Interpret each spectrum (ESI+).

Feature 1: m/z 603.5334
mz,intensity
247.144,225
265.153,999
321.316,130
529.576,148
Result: Ion formula C39H71O4+; adduct and structure open. This scan alone may not settle the call. Much of the strong signal is not assigned to this ion. Retention 49.4 min.

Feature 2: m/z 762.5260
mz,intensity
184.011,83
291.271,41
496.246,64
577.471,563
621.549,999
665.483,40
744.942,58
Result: Ion formula C40H77NO10P+; adduct and structure open. This scan alone may not settle the call. Retention 49.4 min.

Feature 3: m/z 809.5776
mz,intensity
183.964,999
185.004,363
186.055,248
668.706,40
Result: A weak lead: PE 40:6, C45H78NO8P, [M+NH4]+. This scan alone may not settle the call. Retention 49.9 min.
Assigned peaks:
  m/z 186.055 C11H8NO2+
  m/z 183.964 C2H3NO7P+

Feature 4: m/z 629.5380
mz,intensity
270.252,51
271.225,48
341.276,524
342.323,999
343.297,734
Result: Best ion formula, uncertain: C41H71O4+. What was isolated is the M+2 isotope of that ion. Retention 50.2 min.

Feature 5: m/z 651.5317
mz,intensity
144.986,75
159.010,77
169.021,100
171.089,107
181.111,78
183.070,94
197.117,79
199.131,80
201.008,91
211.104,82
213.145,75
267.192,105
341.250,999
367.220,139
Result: Ion formula C43H71O4+; adduct and structure open. This scan alone may not settle the call. Retention 50.3 min.

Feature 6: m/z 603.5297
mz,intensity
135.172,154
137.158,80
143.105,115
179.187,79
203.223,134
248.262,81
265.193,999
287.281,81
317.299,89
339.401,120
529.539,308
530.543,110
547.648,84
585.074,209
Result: Ion formula C39H71O4+; adduct and structure open. This scan alone may not settle the call. Retention 50.4 min.

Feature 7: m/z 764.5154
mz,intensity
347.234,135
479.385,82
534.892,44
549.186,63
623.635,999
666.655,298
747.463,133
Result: Ion formula C43H75NO8P+; adduct and structure open. This scan alone may not settle the call. Much of the strong signal is not assigned to this ion. Retention 50.6 min.

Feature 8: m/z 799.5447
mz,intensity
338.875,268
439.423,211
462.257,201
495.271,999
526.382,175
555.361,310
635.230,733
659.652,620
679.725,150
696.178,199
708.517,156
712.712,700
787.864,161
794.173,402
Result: Best ion formula, uncertain: C44H80O10P+. Another ion of the same compound would help confirm this. Retention 50.7 min.

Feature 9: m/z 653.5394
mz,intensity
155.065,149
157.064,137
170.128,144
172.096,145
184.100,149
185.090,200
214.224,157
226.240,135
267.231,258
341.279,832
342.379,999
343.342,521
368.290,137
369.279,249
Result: Best ion formula, uncertain: C43H71O4+. What was isolated is the M+2 isotope of that ion. Retention 50.7 min.

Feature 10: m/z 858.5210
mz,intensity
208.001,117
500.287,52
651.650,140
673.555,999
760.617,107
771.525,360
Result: C46H78NNaO10P+; most likely C46H78NO10P as [M+Na]+. No structure assigned. Class: Glycerophospholipids. This scan alone may not settle the call. Retention 50.7 min.
Assigned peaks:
  m/z 673.555 C44H74NaO3+ loss of C2H4NO7P
  m/z 208.001 C5H7NO6P+

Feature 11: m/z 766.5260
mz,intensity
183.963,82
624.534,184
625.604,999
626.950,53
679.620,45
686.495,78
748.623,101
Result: Ion formula C43H75NO8P+; adduct and structure open. What was isolated is the M+2 isotope of that ion. Retention 51.6 min.

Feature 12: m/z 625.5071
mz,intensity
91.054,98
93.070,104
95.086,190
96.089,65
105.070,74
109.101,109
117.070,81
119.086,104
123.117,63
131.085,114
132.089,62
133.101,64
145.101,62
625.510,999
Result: Best ion formula, uncertain: C41H67O4+. What was isolated is the M+2 isotope of that ion. Retention 52.0 min.

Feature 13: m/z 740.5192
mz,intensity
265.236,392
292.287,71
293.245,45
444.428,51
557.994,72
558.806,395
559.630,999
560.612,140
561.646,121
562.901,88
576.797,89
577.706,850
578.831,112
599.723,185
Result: Best ion formula, uncertain: C41H75NO8P+. This scan alone may not settle the call. Much of the strong signal is not assigned to this ion. Retention 52.4 min.

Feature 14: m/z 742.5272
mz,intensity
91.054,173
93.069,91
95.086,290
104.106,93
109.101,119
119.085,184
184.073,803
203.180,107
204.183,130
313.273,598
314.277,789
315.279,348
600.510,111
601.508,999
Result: Neutral losses: C2H8NO4P to 601.508. Fragments with one fitting formula: 119.085 C9H11+, 109.101 C8H13+, 104.106 C5H14NO+, 95.086 C7H11+, 93.069 C7H9+, 91.054 C7H7+. Commonly read as 91.054 (benzyl or tropylium), though other structures fit. Retention 52.5 min.

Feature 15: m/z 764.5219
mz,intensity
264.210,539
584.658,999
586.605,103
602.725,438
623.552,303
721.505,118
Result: Best ion formula, uncertain: C43H75NO8P+. This scan alone may not settle the call. Much of the strong signal is not assigned to this ion. Retention 52.7 min.

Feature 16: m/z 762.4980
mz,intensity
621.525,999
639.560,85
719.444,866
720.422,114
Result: C41H74NNaO8P+; most likely C41H74NO8P as [M+Na]+. No structure assigned. Class: Glycerophospholipids. This scan alone may not settle the call. Retention 52.8 min.

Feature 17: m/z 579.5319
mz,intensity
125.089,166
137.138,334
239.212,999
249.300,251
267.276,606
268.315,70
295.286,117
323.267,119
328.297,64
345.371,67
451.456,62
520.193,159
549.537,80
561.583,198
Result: Ion formula C37H71O4+; adduct and structure open. This scan alone may not settle the call. Retention 53.0 min.

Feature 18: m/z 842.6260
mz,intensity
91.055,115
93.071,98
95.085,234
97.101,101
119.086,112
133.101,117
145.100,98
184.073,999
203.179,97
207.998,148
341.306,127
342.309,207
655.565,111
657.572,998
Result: Fragments with one fitting formula: 133.101 C10H13+, 119.086 C9H11+, 97.101 C7H13+, 95.085 C7H11+, 91.055 C7H7+. Retention 53.2 min.

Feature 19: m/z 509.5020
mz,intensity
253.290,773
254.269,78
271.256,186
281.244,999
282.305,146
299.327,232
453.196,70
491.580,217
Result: Ion formula C32H65N2O2+; adduct and structure open. This scan alone may not settle the call. Much of the strong signal is not assigned to this ion. Retention 53.4 min.

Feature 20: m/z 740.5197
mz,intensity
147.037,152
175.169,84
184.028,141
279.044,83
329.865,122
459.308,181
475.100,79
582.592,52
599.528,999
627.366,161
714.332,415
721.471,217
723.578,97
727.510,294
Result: A weak lead: PE 36:4, C41H74NO8P, [M+H]+. Retention 53.5 min.

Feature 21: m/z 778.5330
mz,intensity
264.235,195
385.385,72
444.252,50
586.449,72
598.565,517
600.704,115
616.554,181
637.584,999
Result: Ion formula C44H77NO8P+; adduct and structure open. This scan alone may not settle the call. Retention 53.9 min.

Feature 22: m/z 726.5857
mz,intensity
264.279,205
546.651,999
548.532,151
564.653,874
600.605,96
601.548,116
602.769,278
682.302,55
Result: Best ion formula, uncertain: C42H80NO8+. Much of the strong signal is not assigned to this ion. Retention 54.4 min.

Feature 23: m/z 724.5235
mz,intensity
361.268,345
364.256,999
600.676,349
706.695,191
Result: Best ion formula, uncertain: C41H75NO7P+. Much of the strong signal is not assigned to this ion. Retention 54.5 min.

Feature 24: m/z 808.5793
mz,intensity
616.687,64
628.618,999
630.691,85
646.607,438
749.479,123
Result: Best ion formula, uncertain: C44H84NNaO8P+. Retention 54.7 min.

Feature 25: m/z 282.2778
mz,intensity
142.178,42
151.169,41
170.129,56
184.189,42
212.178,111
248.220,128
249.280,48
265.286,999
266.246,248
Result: Best ion formula, uncertain: C18H36NO+. Much of the strong signal is not assigned to this ion. Retention 54.7 min.

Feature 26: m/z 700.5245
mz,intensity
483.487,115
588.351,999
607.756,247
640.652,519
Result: Best ion formula, uncertain: C39H75NO7P+. Retention 54.7 min.

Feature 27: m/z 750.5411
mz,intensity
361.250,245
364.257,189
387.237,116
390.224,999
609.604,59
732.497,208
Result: Ion formula C43H77NO7P+; adduct and structure open. This scan alone may not settle the call. Retention 54.9 min.

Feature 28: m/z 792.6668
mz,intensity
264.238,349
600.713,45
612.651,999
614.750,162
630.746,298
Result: Best ion formula, uncertain: C48H90NO7+. This scan alone may not settle the call. Retention 55.1 min.

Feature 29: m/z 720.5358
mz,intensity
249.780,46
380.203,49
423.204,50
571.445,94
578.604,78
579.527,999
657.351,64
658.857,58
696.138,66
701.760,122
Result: Best ion formula, uncertain: C40H75NNaO8+. Retention 55.2 min.

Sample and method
Sample origin: Mus musculus
Acquired on: LTQ Orbitrap Velos
Treatment: West Nile virus E218A mutant
Method: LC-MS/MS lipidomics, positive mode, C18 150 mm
Material: brain cortex
Extract: MPLEx chloroform/methanol, lipid phase
Time: 6 days
Strain: C57BL/6J
Study: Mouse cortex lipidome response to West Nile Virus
Tags: omics, lipidomics, WNV
MassIVE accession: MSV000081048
